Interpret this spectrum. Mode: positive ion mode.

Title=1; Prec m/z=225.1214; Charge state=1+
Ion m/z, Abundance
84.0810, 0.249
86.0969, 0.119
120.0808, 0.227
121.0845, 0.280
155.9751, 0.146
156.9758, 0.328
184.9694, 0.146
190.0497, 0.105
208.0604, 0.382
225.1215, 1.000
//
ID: Ion formula C9H18N2NaO3+; adduct and structure open. Another ion of the same compound would help confirm this. tR 0.7 min.
